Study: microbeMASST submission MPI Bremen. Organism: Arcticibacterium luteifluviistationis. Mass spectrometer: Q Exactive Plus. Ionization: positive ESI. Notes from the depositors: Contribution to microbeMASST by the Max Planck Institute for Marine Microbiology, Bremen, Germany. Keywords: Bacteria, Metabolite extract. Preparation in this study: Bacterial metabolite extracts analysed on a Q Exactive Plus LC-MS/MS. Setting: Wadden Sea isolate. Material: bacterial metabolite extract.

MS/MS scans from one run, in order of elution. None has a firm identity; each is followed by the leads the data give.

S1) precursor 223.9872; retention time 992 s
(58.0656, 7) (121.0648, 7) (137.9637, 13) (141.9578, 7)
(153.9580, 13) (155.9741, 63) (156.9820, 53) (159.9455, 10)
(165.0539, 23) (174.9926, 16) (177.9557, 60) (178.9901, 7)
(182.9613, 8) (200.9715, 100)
Likely inorganic or metal-containing ion. Estimated probability 0.80.

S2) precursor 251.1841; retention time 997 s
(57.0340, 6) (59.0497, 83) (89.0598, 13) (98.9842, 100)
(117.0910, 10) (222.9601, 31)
The ion is C12H27O5+. Some main peaks are unassigned, so the spectrum may be mixed.

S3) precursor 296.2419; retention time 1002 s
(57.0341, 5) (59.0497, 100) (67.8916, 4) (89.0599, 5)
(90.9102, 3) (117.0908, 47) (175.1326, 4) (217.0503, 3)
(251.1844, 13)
Likely formula C14H30O5 ([M+NH4]+, ion C14H34NO5+). Estimated probability 0.71.
Fragment ions: m/z 251.1844 C12H27O5+ loss of C2H7N; m/z 117.0908 C6H13O2+; m/z 89.0599 C4H9O2+; m/z 59.0497 C3H7O+; m/z 57.0341 C3H5O+
Candidates for C14H30O5 [M+NH4]+, with the chance of each: 0.27 CCOCC(C)OCC(C)OCC(C)OCC(C)O; 0.08 2-[2-[2-(2-ethoxypropoxy)propoxy]propoxy]propan-1-ol, CCOC(C)COC(C)COC(C)COC(C)CO; 0.03 CCOCCCOCCCOCCCOCCCO (in silico); 0.62 other

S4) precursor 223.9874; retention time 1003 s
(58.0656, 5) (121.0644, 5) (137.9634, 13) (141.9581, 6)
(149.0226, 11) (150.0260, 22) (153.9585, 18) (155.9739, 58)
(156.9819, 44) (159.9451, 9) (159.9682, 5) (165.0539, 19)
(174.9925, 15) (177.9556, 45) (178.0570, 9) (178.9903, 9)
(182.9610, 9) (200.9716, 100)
Likely inorganic or metal-containing ion. Estimated probability 0.80.

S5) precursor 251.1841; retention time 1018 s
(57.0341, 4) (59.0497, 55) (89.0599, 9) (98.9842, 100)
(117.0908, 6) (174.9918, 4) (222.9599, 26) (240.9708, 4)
The ion is C12H27O5+. Some main peaks are unassigned, so the spectrum may be mixed.

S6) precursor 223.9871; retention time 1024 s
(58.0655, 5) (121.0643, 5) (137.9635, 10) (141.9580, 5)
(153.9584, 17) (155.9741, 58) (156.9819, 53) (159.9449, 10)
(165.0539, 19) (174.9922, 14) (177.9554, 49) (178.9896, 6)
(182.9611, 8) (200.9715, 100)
Likely inorganic or metal-containing ion. Estimated probability 0.80.

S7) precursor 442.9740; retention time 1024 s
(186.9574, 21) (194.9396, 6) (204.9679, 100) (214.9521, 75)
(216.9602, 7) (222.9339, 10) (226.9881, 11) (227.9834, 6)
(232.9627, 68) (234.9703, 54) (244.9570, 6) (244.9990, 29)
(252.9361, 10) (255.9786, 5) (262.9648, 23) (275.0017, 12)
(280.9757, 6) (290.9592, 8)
Likely inorganic or metal-containing ion. Estimated probability 0.65.

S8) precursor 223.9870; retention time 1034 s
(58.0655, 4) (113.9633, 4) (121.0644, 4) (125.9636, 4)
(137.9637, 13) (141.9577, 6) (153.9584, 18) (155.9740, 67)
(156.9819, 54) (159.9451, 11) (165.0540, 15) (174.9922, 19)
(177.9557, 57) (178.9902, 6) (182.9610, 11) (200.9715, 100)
Likely inorganic or metal-containing ion. Estimated probability 0.80.

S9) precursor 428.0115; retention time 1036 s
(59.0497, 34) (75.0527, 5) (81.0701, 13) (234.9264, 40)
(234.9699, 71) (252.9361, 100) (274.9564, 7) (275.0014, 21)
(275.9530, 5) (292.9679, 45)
Likely inorganic or metal-containing ion. Estimated probability 0.80.

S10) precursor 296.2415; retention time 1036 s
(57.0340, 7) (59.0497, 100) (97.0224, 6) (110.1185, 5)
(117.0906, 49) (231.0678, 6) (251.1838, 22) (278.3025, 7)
Likely formula C14H30O5 ([M+NH4]+, ion C14H34NO5+). Estimated probability 0.70.
Fragment ions: m/z 251.1838 C12H27O5+ loss of C2H7N; m/z 117.0906 C6H13O2+; m/z 59.0497 C3H7O+; m/z 57.0340 C3H5O+
Candidates for C14H30O5 [M+NH4]+, with the chance of each: 0.27 CCOCC(C)OCC(C)OCC(C)OCC(C)O; 0.08 2-[2-[2-(2-ethoxypropoxy)propoxy]propoxy]propan-1-ol, CCOC(C)COC(C)COC(C)COC(C)CO; 0.03 CCOCCCOCCCOCCCOCCCO (in silico); 0.62 other

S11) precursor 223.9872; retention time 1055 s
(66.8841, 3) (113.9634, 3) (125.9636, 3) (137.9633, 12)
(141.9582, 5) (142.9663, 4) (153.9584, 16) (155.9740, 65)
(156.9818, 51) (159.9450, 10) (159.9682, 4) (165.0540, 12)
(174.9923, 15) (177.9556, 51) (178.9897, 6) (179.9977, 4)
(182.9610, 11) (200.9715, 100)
Likely inorganic or metal-containing ion. Estimated probability 0.80.

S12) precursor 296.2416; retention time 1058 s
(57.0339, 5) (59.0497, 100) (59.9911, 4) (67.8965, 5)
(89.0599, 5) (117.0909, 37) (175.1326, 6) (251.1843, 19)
Likely formula C14H30O5 ([M+NH4]+, ion C14H34NO5+). Estimated probability 0.71.
Fragment ions: m/z 251.1843 C12H27O5+ loss of C2H7N; m/z 117.0909 C6H13O2+; m/z 89.0599 C4H9O2+; m/z 59.0497 C3H7O+; m/z 57.0339 C3H5O+
Candidates for C14H30O5 [M+NH4]+, with the chance of each: 0.27 CCOCC(C)OCC(C)OCC(C)OCC(C)O; 0.08 2-[2-[2-(2-ethoxypropoxy)propoxy]propoxy]propan-1-ol, CCOC(C)COC(C)COC(C)COC(C)CO; 0.03 CCOCCCOCCCOCCCOCCCO (in silico); 0.62 other

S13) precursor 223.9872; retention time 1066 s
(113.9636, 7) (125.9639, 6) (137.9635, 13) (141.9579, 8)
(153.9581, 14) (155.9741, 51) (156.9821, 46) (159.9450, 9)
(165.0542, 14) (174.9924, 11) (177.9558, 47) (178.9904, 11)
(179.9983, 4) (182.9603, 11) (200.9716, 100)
Likely inorganic or metal-containing ion. Estimated probability 0.80.

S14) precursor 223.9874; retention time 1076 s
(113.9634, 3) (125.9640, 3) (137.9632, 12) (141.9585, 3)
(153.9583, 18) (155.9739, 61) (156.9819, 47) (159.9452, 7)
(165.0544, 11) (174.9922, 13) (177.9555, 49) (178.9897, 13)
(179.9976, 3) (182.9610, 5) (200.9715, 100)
Likely inorganic or metal-containing ion. Estimated probability 0.80.

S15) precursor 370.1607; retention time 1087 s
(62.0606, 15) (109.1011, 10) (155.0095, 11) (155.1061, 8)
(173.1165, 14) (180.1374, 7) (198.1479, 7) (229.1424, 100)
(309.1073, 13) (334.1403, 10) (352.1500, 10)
Tentatively the lipid LPE 9:1;O (C14H28NO8P, [M+H]+). Estimated probability 0.65.
Fragment ions: m/z 352.1500 C14H27NO7P+ loss of H2O; m/z 334.1403 C14H25NO6P+ loss of 2 H2O; m/z 229.1424 C12H21O4+; m/z 198.1479 C11H20NO2+; m/z 180.1374 C11H18NO+; m/z 173.1165 C9H17O3+; m/z 155.1061 C9H15O2+; m/z 155.0095 C3H8O5P+; m/z 109.1011 C8H13+; m/z 62.0606 C2H8NO+
